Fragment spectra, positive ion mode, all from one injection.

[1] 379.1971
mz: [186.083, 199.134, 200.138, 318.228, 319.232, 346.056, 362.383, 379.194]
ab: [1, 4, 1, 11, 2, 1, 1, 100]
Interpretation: Ion formula probably C15H32NaO9+. Another ion of the same compound would help confirm this. Observed at 2.2 min.

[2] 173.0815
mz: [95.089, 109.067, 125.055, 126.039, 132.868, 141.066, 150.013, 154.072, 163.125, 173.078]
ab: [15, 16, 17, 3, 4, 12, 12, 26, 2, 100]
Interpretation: Precursor loses CH2O2 + H2O to 109.067. By mass alone: 109.067 C7H9O+. Observed at 1.1 min.

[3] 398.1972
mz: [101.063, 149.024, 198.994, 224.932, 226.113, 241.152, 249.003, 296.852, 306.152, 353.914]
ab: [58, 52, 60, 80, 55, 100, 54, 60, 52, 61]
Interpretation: Unknown. Observed at 2.2 min.

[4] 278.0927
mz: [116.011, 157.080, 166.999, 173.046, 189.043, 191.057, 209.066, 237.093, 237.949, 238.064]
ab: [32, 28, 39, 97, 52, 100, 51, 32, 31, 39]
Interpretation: Ion formula probably C16H12N3O2+. Another ion of the same compound would help confirm this. Much of the strong signal is not assigned to this ion. Observed at 1.1 min.

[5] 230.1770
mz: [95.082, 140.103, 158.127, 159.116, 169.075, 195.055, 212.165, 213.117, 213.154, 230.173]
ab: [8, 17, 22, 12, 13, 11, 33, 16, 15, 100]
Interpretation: Ion formula probably C12H24NO3+. Observed at 2.0 min.

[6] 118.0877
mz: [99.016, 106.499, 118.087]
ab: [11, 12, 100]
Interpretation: Ion formula probably C5H12NO2+. May be an in-source fragment. Observed at 2.0 min.

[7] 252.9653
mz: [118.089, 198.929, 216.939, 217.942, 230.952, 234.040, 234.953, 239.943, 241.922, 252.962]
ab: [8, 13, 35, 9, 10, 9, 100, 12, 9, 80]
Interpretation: Likely inorganic or metal-containing ion. A better scan would help confirm this. Estimated probability 0.77. Observed at 1.7 min.

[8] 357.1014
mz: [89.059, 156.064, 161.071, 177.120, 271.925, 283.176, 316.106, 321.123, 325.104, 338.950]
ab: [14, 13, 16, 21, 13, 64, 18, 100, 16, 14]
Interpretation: Precursor loses HCl to 321.123. By mass alone: 89.059 C4H9O2+. Observed at 2.1 min.

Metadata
Organism: Homo sapiens
Instrument: maXis
Preparation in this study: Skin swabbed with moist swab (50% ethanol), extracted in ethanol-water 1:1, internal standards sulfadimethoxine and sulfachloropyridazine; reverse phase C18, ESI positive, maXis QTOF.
Clinical group: healthy
Material: facial skin swab
Extract: ethanol-water 1:1
Method: C18 reverse phase, ESI positive, maXis
Title: Shiseido skin samples
